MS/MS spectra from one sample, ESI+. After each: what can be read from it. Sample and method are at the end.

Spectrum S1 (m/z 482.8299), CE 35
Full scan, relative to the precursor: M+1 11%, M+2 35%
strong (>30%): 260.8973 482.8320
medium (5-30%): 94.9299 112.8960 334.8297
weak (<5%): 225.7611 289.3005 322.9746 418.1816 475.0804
Reads as inorganic or metal-containing ion. Retention time: 319 s.

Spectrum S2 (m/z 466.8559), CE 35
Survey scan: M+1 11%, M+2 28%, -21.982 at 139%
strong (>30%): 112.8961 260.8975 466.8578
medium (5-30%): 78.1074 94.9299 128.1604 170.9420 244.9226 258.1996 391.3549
Reads as inorganic or metal-containing ion. Retention time: 319 s.

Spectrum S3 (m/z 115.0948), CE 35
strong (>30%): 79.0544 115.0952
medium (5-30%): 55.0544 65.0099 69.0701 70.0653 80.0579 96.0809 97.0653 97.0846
[M+H]+ of C6H11NO; best candidate, uncertain: Caprolactam, OC1=NCCCCC1. What was isolated is the M+1 isotope of that ion. The spectrum may be mixed. Retention time: 319 s.

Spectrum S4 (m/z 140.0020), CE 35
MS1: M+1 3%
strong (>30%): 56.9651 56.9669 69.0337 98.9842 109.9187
Reads as inorganic or metal-containing ion. Retention time: 321 s.

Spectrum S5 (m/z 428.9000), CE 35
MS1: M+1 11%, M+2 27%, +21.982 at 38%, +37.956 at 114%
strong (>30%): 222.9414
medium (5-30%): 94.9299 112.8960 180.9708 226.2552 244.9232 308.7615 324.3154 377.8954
Reads as inorganic or metal-containing ion. Retention time: 321 s.

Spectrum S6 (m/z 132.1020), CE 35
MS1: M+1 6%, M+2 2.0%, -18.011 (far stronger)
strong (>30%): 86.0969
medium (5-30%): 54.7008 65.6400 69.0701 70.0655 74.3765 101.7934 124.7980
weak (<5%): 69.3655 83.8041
C6H14NO2+; most likely C6H13NO2 as [M+H]+. No structure assigned. Retention time: 321 s.
Assigned peaks: 69.0701 C5H9+ loss of CH5NO2; 70.0655 C4H8N+ loss of C2H6O2; 86.0969 C5H12N+ loss of CH2O2
Chance of each structure for C6H13NO2 [M+H]+: Isoleucine, CCC(C)C(N)C(=O)O: 43%; Leucine, CC(C)CC(N)C(=O)O: 8%; Norleucine, CCCCC(N)C(=O)O: 3%; not listed: 46%

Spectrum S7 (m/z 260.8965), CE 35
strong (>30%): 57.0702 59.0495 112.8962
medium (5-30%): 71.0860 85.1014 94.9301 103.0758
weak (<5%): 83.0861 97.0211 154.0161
Low-mass fragments fit 59.0495 C3H7O+, 57.0702 C4H9+. The spectrum may be mixed. Retention time: 322 s.

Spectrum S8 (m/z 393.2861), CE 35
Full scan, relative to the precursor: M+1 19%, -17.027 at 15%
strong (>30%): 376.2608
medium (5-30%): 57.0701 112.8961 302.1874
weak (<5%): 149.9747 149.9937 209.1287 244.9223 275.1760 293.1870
[M+NH4]+ of C21H33N3O3; a weak lead is CC(C)(C)C(=O)Nc1cc(NC(=O)C(C)(C)C)cc(NC(=O)C(C)(C)C)c1 or something close to it. Likely class: Benzene and substituted derivatives. Retention time: 323 s.
Assigned peaks: 57.0701 C4H9+; 275.1760 C16H23N2O2+ loss of C5H14N2O; 376.2608 C21H34N3O3+ loss of NH3
Chance of each structure for C21H33N3O3 [M+NH4]+: CC(C)(C)C(=O)Nc1cc(NC(=O)C(C)(C)C)cc(NC(=O)C(C)(C)C)c1: 36%; not listed: 64%

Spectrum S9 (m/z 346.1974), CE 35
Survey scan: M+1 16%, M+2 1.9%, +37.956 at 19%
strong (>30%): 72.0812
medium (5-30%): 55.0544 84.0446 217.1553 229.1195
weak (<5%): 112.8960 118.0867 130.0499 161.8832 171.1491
[M+H]+ of C15H27N3O6; a weak lead is Val-Glu-Val, CC(C)C(N)C(=O)NC(CCC(=O)O)C(=O)NC(C(=O)O)C(C)C or something close to it. Retention time: 324 s.
Assigned peaks: 55.0544 C4H7+; 72.0812 C4H10N+; 84.0446 C4H6NO+; 217.1553 C10H21N2O3+ loss of C5H7NO3; 229.1195 C10H17N2O4+ loss of C5H11NO2

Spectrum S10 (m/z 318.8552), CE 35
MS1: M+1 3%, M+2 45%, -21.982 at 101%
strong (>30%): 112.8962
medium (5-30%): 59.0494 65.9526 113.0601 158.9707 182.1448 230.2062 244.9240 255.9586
Reads as inorganic or metal-containing ion. Retention time: 324 s.

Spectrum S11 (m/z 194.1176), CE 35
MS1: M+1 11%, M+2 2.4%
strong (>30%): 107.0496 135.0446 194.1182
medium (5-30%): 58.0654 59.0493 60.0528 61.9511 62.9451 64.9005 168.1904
C11H16NO2+; most likely C11H16NO2 as [M]+. No structure assigned. Retention time: 325 s.
Assigned peaks: 58.0654 C3H8N+ loss of C8H8O2; 59.0493 C3H7O+ loss of C8H9NO; 107.0496 C7H7O+ loss of C4H9NO; 135.0446 C8H7O2+ loss of C3H9N; 194.1182 C11H16NO2+ precursor
Chance of each structure for C11H16NO2 [M]+: (4-carboxyphenyl)methyl-trimethylazanium, C[N+](C)(C)Cc1ccc(C(=O)O)cc1: 55%; (3-carboxyphenyl)methyl-trimethylazanium, C[N+](C)(C)Cc1cccc(C(=O)O)c1: 6%; not listed: 39%

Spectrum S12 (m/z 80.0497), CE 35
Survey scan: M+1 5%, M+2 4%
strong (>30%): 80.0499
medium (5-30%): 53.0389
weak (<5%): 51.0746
Composition C5H6N+; not identified further. This scan alone may not settle the call. Retention time: 325 s.
Assigned peaks: 53.0389 C4H5+ loss of HCN; 80.0499 C5H6N+ precursor

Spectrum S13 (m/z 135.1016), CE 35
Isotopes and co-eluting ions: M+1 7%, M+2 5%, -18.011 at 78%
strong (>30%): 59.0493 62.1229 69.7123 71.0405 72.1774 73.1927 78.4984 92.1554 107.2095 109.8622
C6H15O3+; most likely C6H14O3 as [M+H]+. No structure assigned. Much of the strong signal is not assigned to this ion. Retention time: 326 s.

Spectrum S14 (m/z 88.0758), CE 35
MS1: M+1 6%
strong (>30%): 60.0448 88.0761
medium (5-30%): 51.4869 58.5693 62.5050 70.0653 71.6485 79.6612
Composition C4H10NO+; not identified further. May be an in-source fragment. Retention time: 327 s.
Assigned peaks: 60.0448 C2H6NO+ loss of C2H4; 70.0653 C4H8N+ loss of H2O; 88.0761 C4H10NO+ precursor

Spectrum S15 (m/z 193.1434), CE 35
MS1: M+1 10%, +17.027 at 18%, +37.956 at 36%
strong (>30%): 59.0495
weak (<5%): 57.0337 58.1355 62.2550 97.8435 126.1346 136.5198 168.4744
Composition C9H21O4+; not identified further. Retention time: 329 s.
Assigned peaks: 59.0495 C3H7O+ loss of C6H14O3
Chance of each structure for C9H20O4 [M+H]+: 2-[2-(2-hydroxypropoxy)propoxy]propan-1-ol, CC(O)COC(C)COC(C)CO: 30%; 3-[3-(3-hydroxypropoxy)propoxy]propan-1-ol, OCCCOCCCOCCCO: 11%; CC(CO)OCCCOCCCO (in silico): 3%; not listed: 56%

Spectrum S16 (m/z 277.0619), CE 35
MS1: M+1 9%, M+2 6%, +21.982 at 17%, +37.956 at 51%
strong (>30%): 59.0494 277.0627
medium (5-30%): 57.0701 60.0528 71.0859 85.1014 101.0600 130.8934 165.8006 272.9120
Likely 4-(2-Hydroxyethyl)-1-piperazineethanesulfonic acid, O=S(=O)(O)CCN1CCN(CCO)CC1 (C8H18N2O4S, [M+K]+). Likely class: Diazinanes. Another ion of the same compound would help confirm this. Retention time: 329 s.
Assigned peaks: 57.0701 C4H9+; 59.0494 C3H7O+; 71.0859 C5H11+; 85.1014 C6H13+ loss of C2H5KN2O4S; 101.0600 C5H9O2+ loss of C3H9KN2O2S; 277.0627 C8H18KN2O4S+ precursor

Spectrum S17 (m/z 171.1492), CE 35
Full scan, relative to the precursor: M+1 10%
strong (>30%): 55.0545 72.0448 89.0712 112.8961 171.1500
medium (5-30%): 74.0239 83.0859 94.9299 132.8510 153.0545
[M+H]+ of C9H18N2O; best candidate, uncertain: 3-Cyclohexyl-1,1-dimethylurea, CN(C)C(=O)NC1CCCCC1. Retention time: 329 s.
Assigned peaks: 55.0545 C4H7+ loss of C5H12N2O; 72.0448 C3H6NO+ loss of C6H13N; 83.0859 C6H11+ loss of C3H8N2O; 89.0712 C3H9N2O+ loss of C6H10; 171.1500 C9H19N2O+ precursor
Chance of each structure for C9H18N2O [M+H]+: 3-Cyclohexyl-1,1-dimethylurea, CN(C)C(=O)NC1CCCCC1: 59%; N,N,4,4,6-pentamethyl-5,6-dihydro-1,3-oxazin-2-amine, CC1CC(C)(C)N=C(N(C)C)O1: 5%; not listed: 36%

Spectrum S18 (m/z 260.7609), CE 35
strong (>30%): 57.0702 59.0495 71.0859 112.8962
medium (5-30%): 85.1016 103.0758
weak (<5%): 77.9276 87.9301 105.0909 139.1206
Low-mass fragments fit 59.0495 C3H7O+, 57.0702 C4H9+. The spectrum may be mixed. Retention time: 329 s.

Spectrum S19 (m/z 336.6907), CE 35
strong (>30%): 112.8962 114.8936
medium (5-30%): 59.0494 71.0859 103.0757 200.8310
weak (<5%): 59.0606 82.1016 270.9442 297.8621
Reads as inorganic or metal-containing ion. Retention time: 329 s.

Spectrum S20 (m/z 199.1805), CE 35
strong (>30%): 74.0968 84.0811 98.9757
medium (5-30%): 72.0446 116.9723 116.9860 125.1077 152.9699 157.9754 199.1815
C11H23N2O+; most likely C11H22N2O as [M+H]+. No structure assigned. This scan alone may not settle the call. The spectrum may be mixed. Retention time: 330 s.
Assigned peaks: 72.0446 C3H6NO+ loss of C8H17N; 74.0968 C4H12N+ loss of C7H11NO; 84.0811 C5H10N+ loss of C6H13NO; 125.1077 C7H13N2+ loss of C4H10O; 199.1815 C11H23N2O+ precursor
Chance of each structure for C11H22N2O [M+H]+: N-(2,2,6,6-tetramethylpiperidin-4-yl)acetamide, CC(=O)NC1CC(C)(C)NC(C)(C)C1: 46%; not listed: 54%

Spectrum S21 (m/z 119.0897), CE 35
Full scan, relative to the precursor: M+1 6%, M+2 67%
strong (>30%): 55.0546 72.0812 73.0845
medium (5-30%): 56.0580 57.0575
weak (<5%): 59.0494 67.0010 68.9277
Composition C5H12NO2+; not identified further. What was isolated is the M+1 isotope of that ion. Retention time: 332 s.

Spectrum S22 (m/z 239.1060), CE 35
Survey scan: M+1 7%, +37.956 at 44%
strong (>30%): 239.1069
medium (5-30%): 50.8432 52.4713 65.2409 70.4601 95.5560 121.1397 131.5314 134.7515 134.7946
Best ion formula, uncertain: C8H19N2O4S+. This scan alone may not settle the call. Much of the strong signal is not assigned to this ion. Retention time: 333 s.

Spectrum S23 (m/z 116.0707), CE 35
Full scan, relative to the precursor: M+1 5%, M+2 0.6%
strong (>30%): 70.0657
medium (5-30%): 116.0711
C5H10NO2+; most likely C5H9NO2 as [M+H]+. No structure assigned. This scan alone may not settle the call. Retention time: 334 s.
Assigned peaks: 70.0657 C4H8N+ loss of CH2O2; 116.0711 C5H10NO2+ precursor
Chance of each structure for C5H9NO2 [M+H]+: Proline, O=C(O)C1CCCN1: 32%; Allylglycine, C=CCC(N)C(=O)O: 3%; not listed: 65%

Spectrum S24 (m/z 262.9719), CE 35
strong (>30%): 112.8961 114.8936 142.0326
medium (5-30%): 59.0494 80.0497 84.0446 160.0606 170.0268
Low-mass fragments fit 59.0494 C3H7O+. The spectrum may be mixed. Retention time: 334 s.

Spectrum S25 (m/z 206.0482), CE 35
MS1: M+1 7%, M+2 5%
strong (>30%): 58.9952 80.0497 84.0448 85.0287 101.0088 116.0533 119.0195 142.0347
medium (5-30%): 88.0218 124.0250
Best ion formula, uncertain: C7H12NO4S+. The call may need more than this one scan. Retention time: 335 s.
Assigned peaks: 58.9952 C2H3S+ loss of C5H9NO4; 80.0497 C5H6N+ loss of C2H6O4S; 84.0448 C4H6NO+ loss of C3H6O3S; 85.0287 C4H5O2+ loss of C3H7NO2S; 88.0218 C3H6NS+ loss of C4H6O4; 116.0533 C5H10NS+ loss of C2H2O4
Chance of each structure for C7H11NO4S [M+H]+: 4-[[(1R)-1-carboxy-2-sulfanylethyl]amino]but-2-enoic acid, O=C(O)C=CCNC(CS)C(=O)O: 21%; O=C(O)CCC1NC(C(=O)O)CS1 (in silico): 7%; not listed: 72%

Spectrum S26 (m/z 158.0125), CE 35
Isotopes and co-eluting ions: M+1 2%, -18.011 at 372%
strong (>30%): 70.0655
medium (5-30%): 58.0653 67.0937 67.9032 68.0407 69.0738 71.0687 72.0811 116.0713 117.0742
Not annotated. Retention time: 335 s.

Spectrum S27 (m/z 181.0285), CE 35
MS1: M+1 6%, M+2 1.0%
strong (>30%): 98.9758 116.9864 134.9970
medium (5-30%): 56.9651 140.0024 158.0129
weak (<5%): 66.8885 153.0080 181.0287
Reads as inorganic or metal-containing ion. Retention time: 337 s.

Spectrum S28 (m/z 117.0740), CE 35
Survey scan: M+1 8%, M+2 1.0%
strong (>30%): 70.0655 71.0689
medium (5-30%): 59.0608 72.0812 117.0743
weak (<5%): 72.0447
C5H10NO2+; most likely C5H9NO2 as [M+H]+. No structure assigned. Likely class: Carboxylic acids and derivatives. What was isolated is the M+1 isotope of that ion. Retention time: 338 s.

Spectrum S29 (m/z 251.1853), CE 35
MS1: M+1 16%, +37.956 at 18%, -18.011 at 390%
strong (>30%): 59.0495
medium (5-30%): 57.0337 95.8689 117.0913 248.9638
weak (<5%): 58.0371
[M+H]+ of C12H26O5; a weak lead is Tetrapropylene glycol, CC(O)COC(C)COC(C)COC(C)CO or something close to it. Retention time: 338 s.
Assigned peaks: 57.0337 C3H5O+ loss of C9H22O4; 59.0495 C3H7O+ loss of C9H20O4; 117.0913 C6H13O2+ loss of C6H14O3
Chance of each structure for C12H26O5 [M+H]+: Tetrapropylene glycol, CC(O)COC(C)COC(C)COC(C)CO: 38%; CC(O)COCC(C)OC(C)COCC(C)O: 7%; 1-[2-[2-(2-hydroxypropoxy)propoxy]propoxy]propan-2-ol, CC(O)COCC(C)OCC(C)OCC(C)O: 6%; 3-[3-[3-(3-hydroxypropoxy)propoxy]propoxy]propan-1-ol, OCCCOCCCOCCCOCCCO: 4%; not listed: 45%

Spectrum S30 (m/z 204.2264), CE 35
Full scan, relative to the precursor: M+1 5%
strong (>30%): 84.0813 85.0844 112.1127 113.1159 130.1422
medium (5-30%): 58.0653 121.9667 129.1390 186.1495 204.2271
Composition C10H27N4+; not identified further. What was isolated is the M+1 isotope of that ion. Retention time: 339 s.

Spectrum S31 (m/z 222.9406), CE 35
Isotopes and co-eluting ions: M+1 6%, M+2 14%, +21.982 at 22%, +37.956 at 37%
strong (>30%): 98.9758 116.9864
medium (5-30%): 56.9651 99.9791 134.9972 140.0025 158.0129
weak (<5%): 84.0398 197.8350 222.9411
Reads as inorganic or metal-containing ion. Retention time: 340 s.

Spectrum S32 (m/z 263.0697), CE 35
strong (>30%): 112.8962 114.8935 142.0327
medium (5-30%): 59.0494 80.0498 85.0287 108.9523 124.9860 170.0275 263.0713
Best ion formula, uncertain: C9H15N2O5S+. Much of the strong signal is not assigned to this ion. The spectrum may be mixed. Retention time: 340 s.

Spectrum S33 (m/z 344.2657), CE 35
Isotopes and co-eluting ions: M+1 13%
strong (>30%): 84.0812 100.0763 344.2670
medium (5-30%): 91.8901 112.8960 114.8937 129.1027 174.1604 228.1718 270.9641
Low-mass fragments fit 174.1604 C8H20N3O+, 129.1027 C6H13N2O+, 100.0763 C5H10NO+, 84.0812 C5H10N+. Candidate ion formulas, none certain: C16H34N5O3+ (49% of fragment height). Retention time: 340 s.

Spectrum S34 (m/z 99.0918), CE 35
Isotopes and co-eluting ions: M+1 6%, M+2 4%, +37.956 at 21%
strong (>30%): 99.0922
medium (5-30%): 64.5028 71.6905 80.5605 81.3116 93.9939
Composition C5H11N2+; not identified further. This scan alone may not settle the call. Retention time: 341 s.

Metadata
Organism or sample type: Vibrio cholerae
Instrument: Thermo Fusion Orbitrap
Material: bacterial cells
Strain: N16961 background
Method: hilic pos
Genotype: wild type
This injection: sample source: Bacterial origin
Title: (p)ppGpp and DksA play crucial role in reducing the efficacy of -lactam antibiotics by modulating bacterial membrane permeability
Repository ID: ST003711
